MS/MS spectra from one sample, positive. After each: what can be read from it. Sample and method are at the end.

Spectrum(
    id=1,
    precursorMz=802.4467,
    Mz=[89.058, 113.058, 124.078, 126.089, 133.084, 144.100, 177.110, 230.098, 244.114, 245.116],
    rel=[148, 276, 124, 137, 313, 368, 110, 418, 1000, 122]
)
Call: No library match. No confident formula. By mass alone: 89.058 C4H9O2+. tR 5.2 min.

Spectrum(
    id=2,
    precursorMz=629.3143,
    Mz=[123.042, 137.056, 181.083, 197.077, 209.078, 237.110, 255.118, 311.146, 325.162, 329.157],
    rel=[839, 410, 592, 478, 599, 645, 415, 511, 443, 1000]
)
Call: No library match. Ranked ion formulas (unconfirmed): C29H50NaO13+, score 0.11. tR 8.6 min.

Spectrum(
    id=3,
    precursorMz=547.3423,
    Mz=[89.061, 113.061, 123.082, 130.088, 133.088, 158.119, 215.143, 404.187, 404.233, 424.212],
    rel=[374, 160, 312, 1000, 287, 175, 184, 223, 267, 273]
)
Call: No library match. No confident formula. By mass alone: 89.061 C4H9O2+. Often a marker: 89.061 (polyethylene glycol unit); isomers are possible. tR 3.9 min.

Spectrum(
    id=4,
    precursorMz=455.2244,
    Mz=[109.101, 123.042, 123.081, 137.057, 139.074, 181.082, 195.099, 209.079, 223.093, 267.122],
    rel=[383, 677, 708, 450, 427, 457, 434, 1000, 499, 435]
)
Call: Ion C21H36NaO9+, likely [M+Na]+ of C21H36O9; structure open. A better scan would help confirm this. tR 9.7 min.

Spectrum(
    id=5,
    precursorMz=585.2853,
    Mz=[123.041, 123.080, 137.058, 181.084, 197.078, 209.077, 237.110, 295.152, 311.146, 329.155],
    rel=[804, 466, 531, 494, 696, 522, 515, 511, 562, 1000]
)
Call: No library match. Ranked ion formulas (unconfirmed): C27H46NaO12+, score 0.11. tR 8.6 min.

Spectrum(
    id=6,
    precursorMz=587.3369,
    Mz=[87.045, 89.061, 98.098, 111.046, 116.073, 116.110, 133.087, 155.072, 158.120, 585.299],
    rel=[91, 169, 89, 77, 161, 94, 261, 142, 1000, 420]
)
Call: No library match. No confident formula. By mass alone: 89.061 C4H9O2+, 87.045 C4H7O2+. Often a marker: 89.061 (polyethylene glycol unit); isomers are possible. tR 3.8 min.

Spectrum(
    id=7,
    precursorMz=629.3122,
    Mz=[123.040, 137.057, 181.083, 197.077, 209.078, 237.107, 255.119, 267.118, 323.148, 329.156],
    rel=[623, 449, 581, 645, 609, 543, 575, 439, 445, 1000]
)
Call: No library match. Ranked ion formulas (unconfirmed): C29H50NaO13+, score 0.10. tR 8.8 min.

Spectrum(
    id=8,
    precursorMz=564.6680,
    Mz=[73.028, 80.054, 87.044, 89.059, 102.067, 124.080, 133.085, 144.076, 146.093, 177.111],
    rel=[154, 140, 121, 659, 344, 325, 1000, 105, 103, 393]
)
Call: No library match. No confident formula. By mass alone: 89.059 C4H9O2+, 87.044 C4H7O2+, 73.028 C3H5O2+. Often a marker: 89.059 (polyethylene glycol unit); isomers are possible. tR 4.6 min.

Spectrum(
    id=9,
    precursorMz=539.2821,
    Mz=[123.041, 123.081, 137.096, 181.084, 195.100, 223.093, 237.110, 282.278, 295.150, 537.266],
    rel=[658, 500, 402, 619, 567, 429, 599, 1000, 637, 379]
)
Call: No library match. No confident formula. tR 9.8 min.

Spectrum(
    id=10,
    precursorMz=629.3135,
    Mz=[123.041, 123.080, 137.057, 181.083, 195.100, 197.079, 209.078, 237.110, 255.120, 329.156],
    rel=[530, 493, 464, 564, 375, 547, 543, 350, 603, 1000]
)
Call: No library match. Ranked ion formulas (unconfirmed): C29H50NaO13+, score 0.09. tR 9.8 min.

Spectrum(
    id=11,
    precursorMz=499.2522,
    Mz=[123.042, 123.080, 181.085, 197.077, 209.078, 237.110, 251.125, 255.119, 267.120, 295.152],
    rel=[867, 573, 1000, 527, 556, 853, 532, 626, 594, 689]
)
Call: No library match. No confident formula. tR 7.4 min.

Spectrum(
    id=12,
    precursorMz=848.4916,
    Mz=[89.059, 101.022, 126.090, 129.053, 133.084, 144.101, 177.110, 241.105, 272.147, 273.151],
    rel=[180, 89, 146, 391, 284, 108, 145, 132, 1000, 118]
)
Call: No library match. No confident formula. By mass alone: 89.059 C4H9O2+. Often a marker: 89.059 (polyethylene glycol unit); isomers are possible. tR 5.1 min.

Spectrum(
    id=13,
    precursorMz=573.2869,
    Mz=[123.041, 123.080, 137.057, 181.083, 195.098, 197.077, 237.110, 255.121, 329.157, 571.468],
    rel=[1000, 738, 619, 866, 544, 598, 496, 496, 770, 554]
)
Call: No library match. Ranked ion formulas (unconfirmed): C26H46NaO12+, score 0.08. tR 9.6 min.

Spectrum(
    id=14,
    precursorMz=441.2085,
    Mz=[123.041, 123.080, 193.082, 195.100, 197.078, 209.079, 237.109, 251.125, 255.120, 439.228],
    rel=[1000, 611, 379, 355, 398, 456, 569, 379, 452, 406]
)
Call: Ion C20H34NaO9+, likely [M+Na]+ of C20H34O9; structure open. A better scan would help confirm this. tR 9.7 min.

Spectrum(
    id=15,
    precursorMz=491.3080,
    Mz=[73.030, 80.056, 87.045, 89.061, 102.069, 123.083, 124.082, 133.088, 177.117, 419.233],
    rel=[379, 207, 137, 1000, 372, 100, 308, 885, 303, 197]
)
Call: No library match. No confident formula. By mass alone: 87.045 C4H7O2+, 73.030 C3H5O2+. tR 4.6 min.

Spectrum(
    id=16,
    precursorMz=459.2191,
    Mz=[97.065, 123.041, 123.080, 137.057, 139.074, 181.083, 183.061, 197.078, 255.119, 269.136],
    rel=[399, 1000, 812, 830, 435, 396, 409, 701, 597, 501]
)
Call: Reads as magnesium adduct ion (MgC16H38N3O8Cl+). tR 9.6 min.

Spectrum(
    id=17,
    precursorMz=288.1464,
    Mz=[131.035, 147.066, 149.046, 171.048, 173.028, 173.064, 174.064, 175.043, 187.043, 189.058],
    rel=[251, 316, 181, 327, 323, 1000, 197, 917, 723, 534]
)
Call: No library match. No confident formula. tR 7.7 min.

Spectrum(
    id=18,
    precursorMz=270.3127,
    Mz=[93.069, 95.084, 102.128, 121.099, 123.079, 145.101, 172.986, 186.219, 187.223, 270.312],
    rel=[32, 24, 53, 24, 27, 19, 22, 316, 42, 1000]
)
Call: Ion formula probably C18H40N+. A better scan would help confirm this. tR 6.2 min.

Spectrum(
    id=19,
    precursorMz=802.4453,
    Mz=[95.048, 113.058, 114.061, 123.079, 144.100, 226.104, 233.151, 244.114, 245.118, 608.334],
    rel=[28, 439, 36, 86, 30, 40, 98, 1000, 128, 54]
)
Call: Peaks explained: 608.334 C32H50NO10+, 244.114 C11H18NO5+, 233.151 C15H21O2+, 113.058 C6H9O2+. Ion C40H68NO15+, likely [M+H]+ of C40H67NO15; structure open. Class: Organooxygen compounds. tR 5.5 min.

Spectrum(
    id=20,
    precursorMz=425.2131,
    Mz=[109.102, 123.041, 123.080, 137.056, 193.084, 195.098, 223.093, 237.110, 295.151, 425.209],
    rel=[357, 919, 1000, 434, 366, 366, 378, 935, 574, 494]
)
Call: Peaks explained: 195.098 C9H16NaO3+, 137.056 C6H10NaO2+, 123.041 C5H8NaO2+, 109.102 C8H13+. Ion C20H34NaO8+, likely [M+Na]+ of C20H34O8; structure open. tR 9.5 min.

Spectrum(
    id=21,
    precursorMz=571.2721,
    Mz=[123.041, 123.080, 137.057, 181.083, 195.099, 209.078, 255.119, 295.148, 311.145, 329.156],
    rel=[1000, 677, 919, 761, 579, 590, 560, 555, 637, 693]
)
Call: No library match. Ranked ion formulas (unconfirmed): C26H44NaO12+, score 0.09. tR 9.8 min.

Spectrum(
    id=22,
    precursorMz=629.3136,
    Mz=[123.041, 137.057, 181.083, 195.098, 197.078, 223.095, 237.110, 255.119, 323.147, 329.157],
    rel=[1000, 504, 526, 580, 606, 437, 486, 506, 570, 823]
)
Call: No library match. Ranked ion formulas (unconfirmed): C29H50NaO13+, score 0.10. tR 8.6 min.

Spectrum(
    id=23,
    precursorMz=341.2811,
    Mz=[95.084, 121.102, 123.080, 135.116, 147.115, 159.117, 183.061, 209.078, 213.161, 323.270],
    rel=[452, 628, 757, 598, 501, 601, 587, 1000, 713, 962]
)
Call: Assigned ions: 323.270 C24H35+, 213.161 C16H21+, 159.117 C12H15+, 147.115 C11H15+, 135.116 C10H15+, 121.102 C9H13+. Ion formula probably C24H37O+. tR 6.9 min.

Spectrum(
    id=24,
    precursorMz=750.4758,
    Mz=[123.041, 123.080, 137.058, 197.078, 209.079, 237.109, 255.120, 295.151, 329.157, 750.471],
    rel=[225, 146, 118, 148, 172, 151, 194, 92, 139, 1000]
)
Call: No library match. No confident formula. tR 8.2 min.

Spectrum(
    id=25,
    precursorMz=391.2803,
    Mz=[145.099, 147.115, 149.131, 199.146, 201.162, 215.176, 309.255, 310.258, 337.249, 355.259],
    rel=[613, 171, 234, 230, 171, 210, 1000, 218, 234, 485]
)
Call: Main product ions: 355.259 C24H35O2+, 309.255 C23H33+, 145.099 C11H13+. Tentatively 12-Ketolithocholic acid, CC(CCC(=O)O)C1CCC2C3CCC4CC(O)CCC4(C)C3CC(=O)C12C (C24H38O4, [M+H]+). Class: Steroids and steroid derivatives. tR 5.7 min.
Chance of each structure for C24H38O4 [M+H]+: 12-Ketolithocholic acid, CC(CCC(=O)O)C1CCC2C3CCC4CC(O)CCC4(C)C3CC(=O)C12C, p=0.56 | CC(CC(O)C(=O)O)C1CCC2C3CCC4CCCCC4(C)C3CC(=O)C12C, p=0.05 | 7beta-Hydroxy-12-oxo-5beta-cholan-24-oic Acid, CC(CCC(=O)O)C1CCC2C3C(O)CC4CCCCC4(C)C3CC(=O)C12C, p=0.04 | something else, p=0.35

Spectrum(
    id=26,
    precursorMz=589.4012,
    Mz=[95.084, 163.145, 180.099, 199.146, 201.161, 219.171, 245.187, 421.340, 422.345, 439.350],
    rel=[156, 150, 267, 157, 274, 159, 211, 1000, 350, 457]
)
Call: Peaks explained: 439.350 C30H47O2+, 421.340 C30H45O+. Ion C35H57O7+, likely [M+H]+ of C35H56O7; structure open. tR 5.6 min.

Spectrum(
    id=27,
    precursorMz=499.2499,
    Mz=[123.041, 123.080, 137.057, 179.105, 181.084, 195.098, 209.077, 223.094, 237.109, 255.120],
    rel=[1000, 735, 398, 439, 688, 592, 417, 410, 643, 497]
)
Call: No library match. Ranked ion formulas (unconfirmed): C23H40NaO10+, score 0.11. tR 9.6 min.

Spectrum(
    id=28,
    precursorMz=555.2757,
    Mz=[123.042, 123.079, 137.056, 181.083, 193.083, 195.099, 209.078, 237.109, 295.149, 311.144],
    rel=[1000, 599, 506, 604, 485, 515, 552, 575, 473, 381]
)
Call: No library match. Ranked ion formulas (unconfirmed): C26H44NaO11+, score 0.11. tR 9.3 min.

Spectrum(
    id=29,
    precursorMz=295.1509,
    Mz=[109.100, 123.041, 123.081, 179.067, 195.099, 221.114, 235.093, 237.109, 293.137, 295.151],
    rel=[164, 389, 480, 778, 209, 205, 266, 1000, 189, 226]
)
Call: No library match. No confident formula. tR 9.4 min.

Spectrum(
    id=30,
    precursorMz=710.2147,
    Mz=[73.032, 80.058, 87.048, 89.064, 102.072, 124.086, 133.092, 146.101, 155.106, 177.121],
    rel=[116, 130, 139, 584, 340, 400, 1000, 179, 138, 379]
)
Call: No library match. No confident formula. tR 4.9 min.

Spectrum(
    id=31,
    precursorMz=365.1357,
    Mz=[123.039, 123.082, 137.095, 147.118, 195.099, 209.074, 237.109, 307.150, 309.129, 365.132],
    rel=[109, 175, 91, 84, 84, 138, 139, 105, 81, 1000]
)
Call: Composition C20H22NaO5+; not identified further. This ion alone may not settle the call. tR 6.6 min.

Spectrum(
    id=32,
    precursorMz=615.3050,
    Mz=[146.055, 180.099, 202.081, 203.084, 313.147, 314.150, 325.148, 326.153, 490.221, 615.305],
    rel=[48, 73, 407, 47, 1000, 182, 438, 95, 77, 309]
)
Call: Tentatively Urobilinogen, CCC1=C(C)C(Cc2[nH]c(Cc3[nH]c(CC4NC(=O)C(C)=C4CC)c(C)c3CCC(=O)O)c(CCC(=O)O)c2C)NC1=O (C33H44N4O6, [M+Na]+). Class: Tetrapyrroles and derivatives. tR 5.4 min.
Chance of each structure for C33H44N4O6 [M+Na]+: Urobilinogen, CCC1=C(C)C(Cc2[nH]c(Cc3[nH]c(CC4NC(=O)C(C)=C4CC)c(C)c3CCC(=O)O)c(CCC(=O)O)c2C)NC1=O, p=0.54 | CCC1=C(C)C(Cc2[nH]c(Cc3[nH]c(CC4NC(=O)C(CC)=C4C)c(C)c3CCC(=O)O)c(CCC(=O)O)c2C)NC1=O, p=0.16 | something else, p=0.30

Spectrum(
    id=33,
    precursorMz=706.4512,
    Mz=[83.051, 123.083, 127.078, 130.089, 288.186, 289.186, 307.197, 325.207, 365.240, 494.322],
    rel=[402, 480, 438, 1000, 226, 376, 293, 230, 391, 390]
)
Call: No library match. No confident formula. By mass alone: 83.051 C5H7O+. tR 4.5 min.

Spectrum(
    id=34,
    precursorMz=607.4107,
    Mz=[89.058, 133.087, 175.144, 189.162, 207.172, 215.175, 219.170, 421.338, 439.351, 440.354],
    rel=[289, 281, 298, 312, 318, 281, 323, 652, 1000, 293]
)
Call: Ion formula probably C33H60NaO8+. The call may need more than this one scan. tR 5.6 min.

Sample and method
Species: Homo sapiens
MS platform: maXis
Study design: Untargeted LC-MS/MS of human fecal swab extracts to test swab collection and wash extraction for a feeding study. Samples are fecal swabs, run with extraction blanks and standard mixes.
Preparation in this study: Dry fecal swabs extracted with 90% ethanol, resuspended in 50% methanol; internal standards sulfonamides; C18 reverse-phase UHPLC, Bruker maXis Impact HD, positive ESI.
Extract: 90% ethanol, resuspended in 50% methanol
Material: feces (swab extract)
Method: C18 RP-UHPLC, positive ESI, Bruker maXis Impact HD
Project: feeding study
MassIVE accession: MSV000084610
